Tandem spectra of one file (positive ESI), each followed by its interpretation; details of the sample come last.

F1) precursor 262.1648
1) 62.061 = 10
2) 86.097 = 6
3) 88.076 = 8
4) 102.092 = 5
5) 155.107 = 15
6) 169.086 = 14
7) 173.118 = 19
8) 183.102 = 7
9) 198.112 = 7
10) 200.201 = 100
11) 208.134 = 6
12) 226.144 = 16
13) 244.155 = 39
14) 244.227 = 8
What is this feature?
Tentative composition C12H24NO5+. (p = 0.62). Eluted at 596 s.
Peak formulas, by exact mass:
- 244.155 C12H22NO4+ (H2O lost)
- 226.144 C12H20NO3+ (2 H2O lost)
- 208.134 C12H18NO2+ (3 H2O lost)
- 198.112 C10H16NO3+ (C2H8O2 lost)
- 183.102 C10H15O3+ (C2H9NO2 lost)
- 173.118 C9H17O3+ (C3H7NO2 lost)
- 169.086 C9H13O3+ (C3H11NO2 lost)
- 155.107 C9H15O2+
- 102.092 C5H12NO+
- 88.076 C4H10NO+
- 86.097 C5H12N+
- 62.061 C2H8NO+

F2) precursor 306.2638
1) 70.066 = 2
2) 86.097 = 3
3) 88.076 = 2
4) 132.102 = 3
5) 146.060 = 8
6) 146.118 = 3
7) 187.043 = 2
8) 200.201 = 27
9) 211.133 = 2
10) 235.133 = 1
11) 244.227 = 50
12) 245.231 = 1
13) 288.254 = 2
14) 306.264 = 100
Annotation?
[M+H]+ of C16H35NO4; best candidate, uncertain: 2-[2-[2-(2-hydroxyethoxy)ethyl-octylamino]ethoxy]ethanol, CCCCCCCCN(CCOCCO)CCOCCO. (p = 0.57). Eluted at 598 s.
Candidates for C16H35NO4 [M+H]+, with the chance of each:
- 2-[2-[2-(2-hydroxyethoxy)ethyl-octylamino]ethoxy]ethanol, CCCCCCCCN(CCOCCO)CCOCCO (57%)
- not listed (43%)
Peak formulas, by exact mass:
- 306.264 C16H36NO4+ (precursor)
- 288.254 C16H34NO3+ (H2O lost)
- 244.227 C14H30NO2+ (C2H6O2 lost)
- 200.201 C12H26NO+
- 146.118 C7H16NO2+
- 132.102 C6H14NO2+
- 86.097 C5H12N+
- 70.066 C4H8N+

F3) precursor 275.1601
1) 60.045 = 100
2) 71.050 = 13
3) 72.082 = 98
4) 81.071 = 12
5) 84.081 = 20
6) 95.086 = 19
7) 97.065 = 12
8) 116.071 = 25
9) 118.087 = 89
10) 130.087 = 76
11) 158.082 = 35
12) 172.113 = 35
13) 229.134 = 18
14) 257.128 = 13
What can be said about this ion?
[M+H]+ of C12H22N2O5; a weak lead is CCCC(=O)NC(CO)C(=O)NC(C(=O)O)C(C)C or something close to it. (p = 0.50). Eluted at 597 s.
Candidates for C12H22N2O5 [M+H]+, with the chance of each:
- CCCC(=O)NC(CO)C(=O)NC(C(=O)O)C(C)C (35%)
- CC(C)C(=O)NC(CO)C(=O)NC(C(=O)O)C(C)C (in silico) (5%)
- not listed (60%)
Peak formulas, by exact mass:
- 257.128 C12H19NO5+•
- 158.082 C7H12NO3+
- 130.087 C6H12NO2+
- 118.087 C5H12NO2+
- 116.071 C5H10NO2+
- 97.065 C6H9O+
- 95.086 C7H11+
- 84.081 C5H10N+
- 81.071 C6H9+
- 72.082 C4H10N+
- 71.050 C4H7O+
- 60.045 C2H6NO+

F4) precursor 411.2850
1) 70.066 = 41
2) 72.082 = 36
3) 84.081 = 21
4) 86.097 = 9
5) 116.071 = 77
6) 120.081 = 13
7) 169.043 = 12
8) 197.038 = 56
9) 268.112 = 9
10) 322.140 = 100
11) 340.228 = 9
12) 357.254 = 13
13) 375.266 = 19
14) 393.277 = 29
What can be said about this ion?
Tentative composition C22H39N2O5+. (p = 0.63). Eluted at 596 s.
Peak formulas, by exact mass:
- 393.277 C22H37N2O4+ (H2O lost)
- 375.266 C22H35N2O3+ (2 H2O lost)
- 357.254 C22H33N2O2+ (3 H2O lost)
- 340.228 C22H30NO2+ (H9NO3 lost)
- 120.081 C8H10N+
- 116.071 C5H10NO2+
- 86.097 C5H12N+
- 84.081 C5H10N+
- 72.082 C4H10N+
- 70.066 C4H8N+

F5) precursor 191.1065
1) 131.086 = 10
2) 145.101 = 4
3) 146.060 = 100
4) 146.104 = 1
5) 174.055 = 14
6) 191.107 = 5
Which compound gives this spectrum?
Composition C12H15O2+; not identified further. A better scan would help confirm this. Much of the strong signal is not assigned to this ion. Eluted at 605 s.

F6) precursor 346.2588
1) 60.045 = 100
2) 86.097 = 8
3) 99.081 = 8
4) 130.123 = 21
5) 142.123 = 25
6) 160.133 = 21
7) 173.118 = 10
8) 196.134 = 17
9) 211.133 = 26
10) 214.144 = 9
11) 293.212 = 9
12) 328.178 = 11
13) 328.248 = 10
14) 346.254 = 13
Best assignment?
Tentative composition C18H36NO5+. A better scan would help confirm this. (p = 0.67). Eluted at 598 s.
Peak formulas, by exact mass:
- 328.248 C18H34NO4+ (H2O lost)
- 293.212 C18H29O3+ (2 H2O + NH3 lost)
- 214.144 C11H20NO3+
- 173.118 C9H17O3+
- 160.133 C8H18NO2+
- 142.123 C8H16NO+
- 130.123 C7H16NO+
- 99.081 C6H11O+
- 86.097 C5H12N+
- 60.045 C2H6NO+

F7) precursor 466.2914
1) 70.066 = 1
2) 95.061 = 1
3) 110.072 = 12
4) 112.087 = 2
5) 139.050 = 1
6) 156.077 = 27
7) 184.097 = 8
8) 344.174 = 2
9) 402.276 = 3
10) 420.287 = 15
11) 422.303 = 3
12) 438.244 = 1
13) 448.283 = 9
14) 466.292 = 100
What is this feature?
Likely formula C24H39N3O6 ([M+H]+, ion C24H40N3O6+). A better scan would help confirm this. (p = 0.71). Eluted at 599 s.
Peak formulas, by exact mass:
- 466.292 C24H40N3O6+ (precursor)
- 448.283 C24H38N3O5+ (H2O lost)
- 422.303 C23H40N3O4+ (CO2 lost)
- 420.287 C23H38N3O4+ (CH2O2 lost)
- 402.276 C23H36N3O3+ (CH2O2 + H2O lost)
- 184.097 C9H14NO3+
- 156.077 C6H10N3O2+
- 139.050 C6H7N2O2+
- 112.087 C5H10N3+
- 110.072 C5H8N3+
- 95.061 C5H7N2+
- 70.066 C4H8N+

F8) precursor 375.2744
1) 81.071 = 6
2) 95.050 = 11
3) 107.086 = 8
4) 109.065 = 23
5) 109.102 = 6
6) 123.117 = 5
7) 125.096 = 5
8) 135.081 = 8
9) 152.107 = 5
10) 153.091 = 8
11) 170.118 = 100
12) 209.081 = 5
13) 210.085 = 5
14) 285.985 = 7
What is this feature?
Tentative composition C20H39O6+. The call may need more than this one scan. Much of the strong signal is not assigned to this ion. Eluted at 599 s.

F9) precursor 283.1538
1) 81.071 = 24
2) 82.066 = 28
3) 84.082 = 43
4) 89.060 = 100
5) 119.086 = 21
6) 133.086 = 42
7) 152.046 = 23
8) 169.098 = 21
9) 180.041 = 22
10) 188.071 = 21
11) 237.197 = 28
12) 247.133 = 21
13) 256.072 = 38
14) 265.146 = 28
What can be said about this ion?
Precursor loses 2 H2O to 247.133. Fragments with one fitting formula: 119.086 C9H11+, 89.060 C4H9O2+, 84.082 C5H10N+, 82.066 C5H8N+, 81.071 C6H9+. Commonly read as 89.060 (polyethylene glycol unit), 84.082 (lysine or pipecolate immonium), though other structures fit. Eluted at 598 s.

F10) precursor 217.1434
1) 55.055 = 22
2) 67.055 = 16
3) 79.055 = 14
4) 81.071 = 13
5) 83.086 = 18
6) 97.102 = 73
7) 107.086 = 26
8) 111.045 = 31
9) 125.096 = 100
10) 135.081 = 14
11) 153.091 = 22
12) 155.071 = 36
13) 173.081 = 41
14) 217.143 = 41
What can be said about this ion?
[M+H]+ of C11H20O4; a weak lead is 10-Methoxy-10-oxodecanoic acid, COC(=O)CCCCCCCCC(=O)O or something close to it. (p = 0.52). Eluted at 598 s.
Peak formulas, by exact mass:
- 217.143 C11H21O4+ (precursor)
- 173.081 C8H13O4+ (C3H8 lost)
- 155.071 C8H11O3+ (C3H10O lost)
- 153.091 C9H13O2+ (C2H8O2 lost)
- 135.081 C9H11O+ (C2H10O3 lost)
- 125.096 C8H13O+ (C3H8O3 lost)
- 111.045 C6H7O2+
- 107.086 C8H11+
- 97.102 C7H13+
- 83.086 C6H11+
- 81.071 C6H9+
- 79.055 C6H7+
- 67.055 C5H7+
- 55.055 C4H7+

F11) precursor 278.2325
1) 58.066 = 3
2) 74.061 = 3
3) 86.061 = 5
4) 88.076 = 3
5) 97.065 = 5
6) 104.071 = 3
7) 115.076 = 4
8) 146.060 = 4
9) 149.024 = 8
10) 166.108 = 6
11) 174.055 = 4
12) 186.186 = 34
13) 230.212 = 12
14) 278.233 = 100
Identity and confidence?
Tentative composition C14H32NO4+. (p = 0.82). Eluted at 600 s.
Peak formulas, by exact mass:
- 278.233 C14H32NO4+ (precursor)
- 230.212 C13H28NO2+ (CH4O2 lost)
- 186.186 C11H24NO+ (C3H8O3 lost)
- 166.108 C6H16NO4+
- 115.076 C6H11O2+
- 104.071 C4H10NO2+
- 97.065 C6H9O+
- 88.076 C4H10NO+
- 86.061 C4H8NO+
- 74.061 C3H8NO+
- 58.066 C3H8N+

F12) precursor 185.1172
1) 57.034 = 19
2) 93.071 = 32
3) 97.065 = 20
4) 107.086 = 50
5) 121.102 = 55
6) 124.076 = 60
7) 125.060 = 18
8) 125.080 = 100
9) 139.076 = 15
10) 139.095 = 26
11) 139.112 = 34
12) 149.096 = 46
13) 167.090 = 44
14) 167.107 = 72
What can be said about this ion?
Likely formula C10H16O3 ([M+H]+, ion C10H17O3+). (p = 0.80). Eluted at 602 s.
Peak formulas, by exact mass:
- 167.107 C10H15O2+ (H2O lost)
- 149.096 C10H13O+ (2 H2O lost)
- 139.112 C9H15O+ (CH2O2 lost)
- 139.076 C8H11O2+ (C2H6O lost)
- 125.060 C7H9O2+ (C3H8O lost)
- 121.102 C9H13+ (CH2O2 + H2O lost)
- 107.086 C8H11+ (C2H6O3 lost)
- 97.065 C6H9O+ (C4H8O2 lost)
- 93.071 C7H9+ (C3H8O3 lost)
- 57.034 C3H5O+

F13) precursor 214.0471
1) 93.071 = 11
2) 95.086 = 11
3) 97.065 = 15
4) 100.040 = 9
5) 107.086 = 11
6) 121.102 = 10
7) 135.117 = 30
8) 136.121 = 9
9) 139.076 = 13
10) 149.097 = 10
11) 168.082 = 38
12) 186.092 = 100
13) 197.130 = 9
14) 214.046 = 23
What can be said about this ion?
Composition C10H9NNaO3+; not identified further. Another ion of the same compound would help confirm this. Much of the strong signal is not assigned to this ion. Eluted at 605 s.

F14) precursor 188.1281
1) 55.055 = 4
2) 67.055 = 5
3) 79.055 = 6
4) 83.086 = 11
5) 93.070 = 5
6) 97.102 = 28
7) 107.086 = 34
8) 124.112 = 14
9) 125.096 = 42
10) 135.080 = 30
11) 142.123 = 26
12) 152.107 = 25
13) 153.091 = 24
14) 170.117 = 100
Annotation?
[M+H]+ of C9H17NO3; best candidate, uncertain: 9-amino-9-oxononanoic acid, NC(=O)CCCCCCCC(=O)O. Class: Fatty Acyls. (p = 0.53). Eluted at 599 s.
Candidates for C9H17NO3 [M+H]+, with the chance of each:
- 9-amino-9-oxononanoic acid, NC(=O)CCCCCCCC(=O)O (53%)
- 8-amino-7-oxononanoic acid, CC(N)C(=O)CCCCCC(=O)O (7%)
- 8-amino-2-methyl-8-oxooctanoic acid, CC(CCCCCC(N)=O)C(=O)O (5%)
- not listed (35%)
Peak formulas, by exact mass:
- 170.117 C9H16NO2+ (H2O lost)
- 153.091 C9H13O2+ (H2O + NH3 lost)
- 152.107 C9H14NO+ (2 H2O lost)
- 142.123 C8H16NO+ (CH2O2 lost)
- 135.080 C9H11O+ (2 H2O + NH3 lost)
- 125.096 C8H13O+ (CH5NO2 lost)
- 124.112 C8H14N+ (CH2O2 + H2O lost)
- 107.086 C8H11+ (CH7NO3 lost)
- 97.102 C7H13+ (C2H5NO3 lost)
- 93.070 C7H9+ (C2H9NO3 lost)
- 83.086 C6H11+
- 79.055 C6H7+
- 67.055 C5H7+
- 55.055 C4H7+

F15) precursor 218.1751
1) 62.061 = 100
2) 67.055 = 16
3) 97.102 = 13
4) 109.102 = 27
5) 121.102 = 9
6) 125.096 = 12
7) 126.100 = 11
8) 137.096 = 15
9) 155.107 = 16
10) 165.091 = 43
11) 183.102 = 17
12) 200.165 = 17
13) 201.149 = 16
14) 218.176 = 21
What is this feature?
Likely formula C11H23NO3 ([M+H]+, ion C11H24NO3+). (p = 0.78). Eluted at 599 s.
Candidates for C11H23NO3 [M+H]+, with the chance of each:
- O=C(CCCCCCCCO)NCCO (in silico) (14%)
- not listed (86%)
Peak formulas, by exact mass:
- 218.176 C11H24NO3+ (precursor)
- 201.149 C11H21O3+ (NH3 lost)
- 200.165 C11H22NO2+ (H2O lost)
- 155.107 C9H15O2+ (C2H9NO lost)
- 137.096 C9H13O+ (C2H11NO2 lost)
- 125.096 C8H13O+ (C3H11NO2 lost)
- 121.102 C9H13+ (C2H11NO3 lost)
- 109.102 C8H13+
- 97.102 C7H13+
- 67.055 C5H7+
- 62.061 C2H8NO+

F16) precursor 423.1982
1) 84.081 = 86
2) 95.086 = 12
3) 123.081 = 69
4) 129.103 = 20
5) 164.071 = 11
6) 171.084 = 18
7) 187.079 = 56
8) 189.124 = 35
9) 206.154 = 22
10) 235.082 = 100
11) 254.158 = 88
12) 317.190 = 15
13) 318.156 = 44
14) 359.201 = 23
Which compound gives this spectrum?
Likely formula C18H34N2O5S2 ([M+H]+, ion C18H35N2O5S2+). (p = 0.79). Eluted at 603 s.
Peak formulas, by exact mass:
- 359.201 C17H31N2O4S+ (CH4OS lost)
- 318.156 C15H28NO2S2+
- 317.190 C15H29N2O3S+
- 254.158 C14H24NOS+
- 235.082 C10H19O2S2+
- 206.154 C13H20NO+
- 189.124 C8H17N2O3+
- 187.079 C9H15O2S+
- 171.084 C9H15OS+
- 164.071 C9H10NO2+
- 129.103 C6H13N2O+
- 123.081 C8H11O+
- 95.086 C7H11+
- 84.081 C5H10N+

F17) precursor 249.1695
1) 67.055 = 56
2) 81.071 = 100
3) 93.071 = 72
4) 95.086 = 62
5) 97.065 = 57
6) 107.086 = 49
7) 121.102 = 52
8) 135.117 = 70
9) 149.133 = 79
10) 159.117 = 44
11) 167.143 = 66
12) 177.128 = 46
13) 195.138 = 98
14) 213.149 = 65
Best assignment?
Precursor loses 2 H2O to 213.149, 3 H2O to 195.138. Fragments with one fitting formula: 121.102 C9H13+, 107.086 C8H11+, 95.086 C7H11+, 93.071 C7H9+, 81.071 C6H9+, 67.055 C5H7+. Eluted at 601 s.

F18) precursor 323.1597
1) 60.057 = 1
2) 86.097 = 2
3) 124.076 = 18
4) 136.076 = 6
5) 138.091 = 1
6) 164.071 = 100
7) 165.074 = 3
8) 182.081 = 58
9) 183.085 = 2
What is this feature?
Tentative composition C16H23N2O5+. (p = 0.51). Eluted at 604 s.
Peak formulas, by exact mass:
- 182.081 C9H12NO3+
- 164.071 C9H10NO2+
- 136.076 C8H10NO+
- 124.076 C7H10NO+

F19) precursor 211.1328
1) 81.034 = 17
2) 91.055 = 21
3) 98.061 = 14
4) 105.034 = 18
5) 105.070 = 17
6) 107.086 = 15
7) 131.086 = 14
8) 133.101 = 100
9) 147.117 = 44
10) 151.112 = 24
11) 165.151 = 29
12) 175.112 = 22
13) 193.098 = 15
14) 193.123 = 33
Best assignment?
[M+H]+ of C12H18O3, probably Jasmonic acid, CCC=CCC1C(=O)CCC1CC(=O)O. (p = 0.79). Eluted at 602 s.
Candidates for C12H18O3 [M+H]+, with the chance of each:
- Jasmonic acid, CCC=CCC1C(=O)CCC1CC(=O)O (79%)
- not listed (21%)
Peak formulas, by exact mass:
- 193.123 C12H17O2+ (H2O lost)
- 175.112 C12H15O+ (2 H2O lost)
- 151.112 C10H15O+ (*C1CCC(=O)C1CC=CCC)
- 147.117 C11H15+ (CH2O2 + H2O lost)
- 133.101 C10H13+ (C2H6O3 lost)
- 131.086 C10H11+ (C2H8O3 lost)
- 107.086 C8H11+
- 105.070 C8H9+
- 105.034 C7H5O+
- 91.055 C7H7+
- 81.034 C5H5O+

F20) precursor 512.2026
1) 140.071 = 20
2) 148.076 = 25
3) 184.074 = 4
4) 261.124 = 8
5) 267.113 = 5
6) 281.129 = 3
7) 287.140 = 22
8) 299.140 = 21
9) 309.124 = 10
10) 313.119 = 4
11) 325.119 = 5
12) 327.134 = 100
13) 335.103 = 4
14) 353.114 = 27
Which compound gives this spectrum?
Tentative composition C26H30N3O8+. (p = 0.75). Eluted at 605 s.
Peak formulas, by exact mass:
- 353.114 C19H17N2O5+
- 327.134 C18H19N2O4+
- 325.119 C18H17N2O4+
- 309.124 C18H17N2O3+
- 299.140 C17H19N2O3+
- 287.140 C16H19N2O3+
- 267.113 C16H15N2O2+
- 261.124 C14H17N2O3+
- 148.076 C9H10NO+
- 140.071 C7H10NO2+

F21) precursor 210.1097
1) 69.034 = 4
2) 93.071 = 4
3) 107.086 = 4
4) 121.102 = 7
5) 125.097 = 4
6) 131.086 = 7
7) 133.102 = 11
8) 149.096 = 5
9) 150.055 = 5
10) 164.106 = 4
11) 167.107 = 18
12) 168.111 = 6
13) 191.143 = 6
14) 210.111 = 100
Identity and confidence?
Composition C9H17NNaO3+; not identified further. Another ion of the same compound would help confirm this. Eluted at 601 s.

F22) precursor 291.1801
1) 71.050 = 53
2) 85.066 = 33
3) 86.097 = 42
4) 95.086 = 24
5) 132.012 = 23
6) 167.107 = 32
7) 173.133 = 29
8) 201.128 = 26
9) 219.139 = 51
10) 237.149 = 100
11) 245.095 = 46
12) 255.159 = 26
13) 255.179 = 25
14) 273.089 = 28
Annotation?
Precursor loses 2 H2O to 255.159, 3 H2O to 237.149. Fragments with one fitting formula: 95.086 C7H11+, 86.097 C5H12N+, 85.066 C5H9O+, 71.050 C4H7O+. Commonly read as 86.097 (leucine or isoleucine immonium), though other structures fit. Eluted at 598 s.

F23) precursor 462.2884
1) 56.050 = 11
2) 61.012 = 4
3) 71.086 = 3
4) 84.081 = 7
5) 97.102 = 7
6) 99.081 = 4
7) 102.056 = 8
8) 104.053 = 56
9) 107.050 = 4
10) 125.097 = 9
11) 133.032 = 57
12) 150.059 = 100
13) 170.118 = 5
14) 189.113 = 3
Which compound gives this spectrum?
Tentative composition C23H44NO6S+. (p = 0.72). Eluted at 601 s.
Peak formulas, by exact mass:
- 170.118 C9H16NO2+
- 150.059 C5H12NO2S+
- 133.032 C5H9O2S+
- 125.097 C8H13O+
- 104.053 C4H10NS+
- 102.056 C4H8NO2+
- 97.102 C7H13+
- 84.081 C5H10N+
- 56.050 C3H6N+

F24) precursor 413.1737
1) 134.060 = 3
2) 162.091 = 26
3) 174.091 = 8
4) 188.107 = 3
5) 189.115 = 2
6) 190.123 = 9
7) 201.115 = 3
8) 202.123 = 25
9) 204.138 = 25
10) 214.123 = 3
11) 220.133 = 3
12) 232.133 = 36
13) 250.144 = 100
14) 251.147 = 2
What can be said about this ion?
Candidate ion formulas, none certain: C19H29N2O6S+, score 0.11. Eluted at 604 s.

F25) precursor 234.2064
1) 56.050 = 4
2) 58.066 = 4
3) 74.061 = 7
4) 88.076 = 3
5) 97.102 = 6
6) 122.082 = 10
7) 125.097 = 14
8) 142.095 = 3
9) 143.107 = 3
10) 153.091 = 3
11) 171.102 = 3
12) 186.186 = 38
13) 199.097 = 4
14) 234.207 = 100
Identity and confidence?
Tentative composition C12H28NO3+. (p = 0.90). Eluted at 598 s.
Peak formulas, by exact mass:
- 234.207 C12H28NO3+ (precursor)
- 186.186 C11H24NO+ (CH4O2 lost)
- 125.097 C8H13O+
- 122.082 C4H12NO3+
- 97.102 C7H13+
- 88.076 C4H10NO+
- 74.061 C3H8NO+
- 58.066 C3H8N+
- 56.050 C3H6N+

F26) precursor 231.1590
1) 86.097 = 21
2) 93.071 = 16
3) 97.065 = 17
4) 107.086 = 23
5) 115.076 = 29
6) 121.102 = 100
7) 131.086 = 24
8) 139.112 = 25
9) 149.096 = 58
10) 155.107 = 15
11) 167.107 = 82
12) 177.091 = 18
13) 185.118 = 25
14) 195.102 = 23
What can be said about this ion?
Precursor loses C2H6O to 185.118. Fragments with one fitting formula: 86.097 C5H12N+. Commonly read as 86.097 (leucine or isoleucine immonium), though other structures fit. Eluted at 604 s.

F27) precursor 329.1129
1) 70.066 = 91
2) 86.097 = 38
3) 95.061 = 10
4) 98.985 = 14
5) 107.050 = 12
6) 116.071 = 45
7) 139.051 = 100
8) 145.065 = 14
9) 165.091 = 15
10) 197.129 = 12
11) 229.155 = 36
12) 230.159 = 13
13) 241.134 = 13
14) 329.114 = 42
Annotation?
Fragments with one fitting formula: 139.051 C6H7N2O2+, 116.071 C5H10NO2+, 95.061 C5H7N2+, 86.097 C5H12N+, 70.066 C4H8N+. Commonly read as 86.097 (leucine or isoleucine immonium), 70.066 (proline immonium), though other structures fit. Eluted at 602 s.

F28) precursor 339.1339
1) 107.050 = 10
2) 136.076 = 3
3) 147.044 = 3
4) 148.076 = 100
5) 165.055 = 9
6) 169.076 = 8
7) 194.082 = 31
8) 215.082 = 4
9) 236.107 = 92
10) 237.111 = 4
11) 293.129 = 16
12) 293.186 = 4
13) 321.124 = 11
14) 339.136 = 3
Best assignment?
Likely formula C19H18N2O4 ([M+H]+, ion C19H19N2O4+). Class: Carboxylic acids and derivatives. (p = 0.87). Eluted at 597 s.
Candidates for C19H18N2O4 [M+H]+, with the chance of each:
- O=C(CNC(Cc1ccc(O)cc1)C(=O)O)c1c[nH]c2ccccc12 (in silico) (11%)
- not listed (89%)
Peak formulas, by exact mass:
- 339.136 C19H19N2O4+ (precursor)
- 321.124 C19H17N2O3+ (H2O lost)
- 293.129 C18H17N2O2+ (CH2O2 lost)
- 236.107 C16H14NO+
- 215.082 C12H11N2O2+
- 194.082 C10H12NO3+
- 169.076 C11H9N2+
- 165.055 C9H9O3+
- 148.076 C9H10NO+
- 107.050 C7H7O+

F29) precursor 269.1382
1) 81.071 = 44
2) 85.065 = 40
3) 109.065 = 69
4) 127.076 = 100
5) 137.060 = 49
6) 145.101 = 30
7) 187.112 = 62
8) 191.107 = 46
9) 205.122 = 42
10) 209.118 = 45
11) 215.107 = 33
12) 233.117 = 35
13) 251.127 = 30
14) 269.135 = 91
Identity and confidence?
Precursor loses 2 H2O to 233.117, 3 H2O to 215.107, C2H4O2 to 209.118, CH2O2 + H2O to 205.122. Fragments with one fitting formula: 145.101 C11H13+, 85.065 C5H9O+, 81.071 C6H9+. Eluted at 595 s.

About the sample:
Organism or sample type: Mus musculus
MS platform: Q-Exactive
Study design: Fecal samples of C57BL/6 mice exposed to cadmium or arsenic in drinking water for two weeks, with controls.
Time: 2 weeks exposure
Material: feces
Medium: drinking water
Method: nanoLC Q-Exactive positive DDA
Strain: C57BL/6
Dataset: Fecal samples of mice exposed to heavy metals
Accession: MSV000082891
